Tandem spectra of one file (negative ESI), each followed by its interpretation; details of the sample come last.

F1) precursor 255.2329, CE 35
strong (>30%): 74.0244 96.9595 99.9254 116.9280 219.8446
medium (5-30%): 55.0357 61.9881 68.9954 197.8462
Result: Best ion formula, uncertain: C16H31O2-. A better scan would help confirm this. Much of the strong signal is not assigned to this ion. Eluted at 5.8 min.

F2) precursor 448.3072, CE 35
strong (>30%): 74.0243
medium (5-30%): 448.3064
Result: Likely Glycoursodeoxycholic acid, CC(CCC(=O)NCC(=O)O)C1CCC2C3C(O)CC4CC(O)CCC4(C)C3CCC12C or a close isomer (C26H43NO5, [M-H]-). Class: Steroids and steroid derivatives. Confidence 0.84. Eluted at 5.9 min.
Structure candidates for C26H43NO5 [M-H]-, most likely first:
  glycodeoxycholic acid, CC(CCC(=O)NCC(=O)O)C1CCC2C3CCC4CC(O)CCC4(C)C3CC(O)C12C, p=30%
  Glycoursodeoxycholic acid, CC(CCC(=O)NCC(=O)O)C1CCC2C3C(O)CC4CC(O)CCC4(C)C3CCC12C, p=17%
  Glycohyodeoxycholic acid, CC(CCC(=O)NCC(=O)O)C1CCC2C3CC(O)C4CC(O)CCC4(C)C3CCC12C, p=15%
  something else, p=38%

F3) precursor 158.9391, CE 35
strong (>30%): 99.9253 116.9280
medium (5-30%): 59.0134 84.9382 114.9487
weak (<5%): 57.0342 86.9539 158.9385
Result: Reads as inorganic or metal-containing ion. Confidence 0.80. Eluted at 5.9 min.

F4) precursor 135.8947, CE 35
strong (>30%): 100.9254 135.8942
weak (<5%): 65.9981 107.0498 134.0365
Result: Reads as inorganic or metal-containing ion. Confidence 0.80. Eluted at 5.9 min.

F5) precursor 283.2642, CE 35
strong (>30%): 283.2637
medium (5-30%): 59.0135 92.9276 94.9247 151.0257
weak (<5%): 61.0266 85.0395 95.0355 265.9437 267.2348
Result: Likely formula C18H36O2 ([M-H]-, ion C18H35O2-). Eluted at 5.9 min.

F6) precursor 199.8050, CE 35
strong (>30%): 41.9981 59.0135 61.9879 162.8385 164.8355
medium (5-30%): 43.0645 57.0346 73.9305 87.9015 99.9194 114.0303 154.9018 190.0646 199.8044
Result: Reads as inorganic or metal-containing ion. Confidence 0.80. Eluted at 5.9 min.

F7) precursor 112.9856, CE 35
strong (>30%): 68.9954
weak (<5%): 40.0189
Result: Tentatively Trifluoroacetic acid, O=C(O)C(F)(F)F or a related isomer (C2HF3O2, [M-H]-). Class: Carboxylic acids and derivatives. Confidence 0.52. Eluted at 5.9 min.
Structure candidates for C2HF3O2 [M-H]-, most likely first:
  Trifluoroacetic acid, O=C(O)C(F)(F)F, p=49%
  something else, p=51%

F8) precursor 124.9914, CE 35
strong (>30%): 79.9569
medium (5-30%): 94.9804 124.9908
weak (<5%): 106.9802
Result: Likely Isethionic acid, O=S(=O)(O)CCO (C2H6O4S, [M-H]-). Class: Organic sulfonic acids and derivatives. Confidence 0.89. Eluted at 5.9 min.
Structure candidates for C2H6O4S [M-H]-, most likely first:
  Isethionic acid, O=S(=O)(O)CCO, p=89%
  something else, p=11%

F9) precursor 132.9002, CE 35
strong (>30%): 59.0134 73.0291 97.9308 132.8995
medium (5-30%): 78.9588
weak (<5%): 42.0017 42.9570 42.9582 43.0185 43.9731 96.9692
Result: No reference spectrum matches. No confident formula. Eluted at 5.9 min.

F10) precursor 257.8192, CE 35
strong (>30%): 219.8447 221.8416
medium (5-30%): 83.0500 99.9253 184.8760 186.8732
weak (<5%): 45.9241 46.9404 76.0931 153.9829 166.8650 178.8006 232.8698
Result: Reads as inorganic or metal-containing ion. Confidence 0.80. Eluted at 5.9 min.

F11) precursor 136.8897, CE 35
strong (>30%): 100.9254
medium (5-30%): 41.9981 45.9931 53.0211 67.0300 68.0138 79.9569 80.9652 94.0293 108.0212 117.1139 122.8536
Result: Reads as inorganic or metal-containing ion. A better scan would help confirm this. Confidence 0.78. Eluted at 5.9 min.

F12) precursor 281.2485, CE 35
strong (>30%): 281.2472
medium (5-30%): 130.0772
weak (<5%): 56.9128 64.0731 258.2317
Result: Composition C18H33O2-; not identified further. Eluted at 5.9 min.

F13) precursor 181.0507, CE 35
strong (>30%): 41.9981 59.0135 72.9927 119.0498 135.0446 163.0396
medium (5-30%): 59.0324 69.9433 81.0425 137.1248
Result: Composition C9H9O4-; not identified further. Confidence 0.99. Eluted at 5.9 min.

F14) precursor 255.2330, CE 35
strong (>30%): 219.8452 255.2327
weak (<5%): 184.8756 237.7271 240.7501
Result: Best ion formula, uncertain: C16H31O2-. Eluted at 5.9 min.

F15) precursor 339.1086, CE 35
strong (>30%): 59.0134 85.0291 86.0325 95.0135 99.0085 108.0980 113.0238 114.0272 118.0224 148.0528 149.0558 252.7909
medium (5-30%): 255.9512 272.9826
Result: Likely formula C16H20O8 ([M-H]-, ion C16H19O8-). Confidence 0.84. Eluted at 5.9 min.
Structure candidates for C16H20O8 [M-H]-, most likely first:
  isoeugenol-O-glucuronide, CC=Cc1ccc(OC2OC(C(=O)O)C(O)C(O)C2O)c(OC)c1, p=8%
  COC1OC(C(=O)O)C(O)C(OCc2ccccc2)C1OC(C)=O, p=7%
  something else, p=85%

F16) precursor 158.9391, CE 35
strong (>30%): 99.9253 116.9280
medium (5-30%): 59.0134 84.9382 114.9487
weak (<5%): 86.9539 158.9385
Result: Reads as inorganic or metal-containing ion. Confidence 0.80. Eluted at 5.9 min.

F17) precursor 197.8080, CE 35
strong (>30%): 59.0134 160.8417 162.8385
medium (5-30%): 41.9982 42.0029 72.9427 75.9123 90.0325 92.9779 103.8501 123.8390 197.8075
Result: Reads as inorganic or metal-containing ion. Confidence 0.80. Eluted at 5.9 min.

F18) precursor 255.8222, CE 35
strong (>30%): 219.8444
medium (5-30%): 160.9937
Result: Reads as inorganic or metal-containing ion. A better scan would help confirm this. Confidence 0.78. The spectrum may be mixed. Eluted at 5.9 min.

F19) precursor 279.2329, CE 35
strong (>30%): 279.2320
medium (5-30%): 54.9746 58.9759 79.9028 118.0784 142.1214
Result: Best ion formula, uncertain: C18H31O2-. Eluted at 6.0 min.

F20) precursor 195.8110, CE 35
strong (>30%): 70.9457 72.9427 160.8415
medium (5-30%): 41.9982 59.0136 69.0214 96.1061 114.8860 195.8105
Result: Reads as inorganic or metal-containing ion. Confidence 0.80. Eluted at 6.0 min.

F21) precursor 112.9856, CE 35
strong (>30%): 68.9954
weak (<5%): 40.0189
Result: Tentatively Trifluoroacetic acid, O=C(O)C(F)(F)F or a related isomer (C2HF3O2, [M-H]-). Class: Carboxylic acids and derivatives. Confidence 0.52. Eluted at 6.0 min.
Structure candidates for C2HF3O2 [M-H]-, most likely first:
  Trifluoroacetic acid, O=C(O)C(F)(F)F, p=49%
  something else, p=51%

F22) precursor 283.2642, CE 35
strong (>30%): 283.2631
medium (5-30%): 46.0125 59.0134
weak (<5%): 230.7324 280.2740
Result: Likely formula C18H36O2 ([M-H]-, ion C18H35O2-). Eluted at 6.0 min.

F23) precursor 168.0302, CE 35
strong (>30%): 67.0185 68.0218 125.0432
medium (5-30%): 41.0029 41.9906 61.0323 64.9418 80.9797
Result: [M-H]- of C7H7NO4; best candidate, uncertain: N-(2-furoyl)glycine, O=C(O)CNC(=O)c1ccco1. Much of the strong signal is not assigned to this ion. Eluted at 6.0 min.

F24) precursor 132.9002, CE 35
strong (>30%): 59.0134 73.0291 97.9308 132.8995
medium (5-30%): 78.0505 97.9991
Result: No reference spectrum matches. No confident formula. Eluted at 6.0 min.

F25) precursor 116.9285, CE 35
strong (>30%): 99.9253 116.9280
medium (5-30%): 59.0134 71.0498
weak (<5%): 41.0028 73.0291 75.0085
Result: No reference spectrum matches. No confident formula. Eluted at 6.0 min.

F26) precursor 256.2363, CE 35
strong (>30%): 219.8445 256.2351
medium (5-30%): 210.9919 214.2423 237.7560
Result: Best ion formula, uncertain: C16H31O2-. The selected precursor is its M+1 isotope peak. Eluted at 6.0 min.

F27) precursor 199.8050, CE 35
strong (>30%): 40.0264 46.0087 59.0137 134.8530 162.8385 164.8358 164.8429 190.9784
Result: Reads as inorganic or metal-containing ion. Confidence 0.65. Eluted at 6.0 min.

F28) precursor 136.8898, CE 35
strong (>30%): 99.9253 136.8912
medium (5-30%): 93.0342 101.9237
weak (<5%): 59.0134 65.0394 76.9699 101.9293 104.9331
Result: Reads as inorganic or metal-containing ion. Confidence 0.80. Eluted at 6.0 min.

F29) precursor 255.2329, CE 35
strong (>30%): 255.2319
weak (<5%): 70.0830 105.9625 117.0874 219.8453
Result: Best ion formula, uncertain: C16H31O2-. Eluted at 6.0 min.

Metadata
Organism: Homo sapiens
Mass spectrometer: Thermo Orbitrap Fusion Lumos Tribrid
Preparation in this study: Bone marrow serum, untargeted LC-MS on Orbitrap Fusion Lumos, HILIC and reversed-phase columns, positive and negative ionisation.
Method: HILIC negative
Material: bone marrow serum
Time: day 28 after CAR T infusion
Clinical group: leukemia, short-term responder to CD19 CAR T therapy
Treatment: CD19 CAR T cell therapy
Dataset: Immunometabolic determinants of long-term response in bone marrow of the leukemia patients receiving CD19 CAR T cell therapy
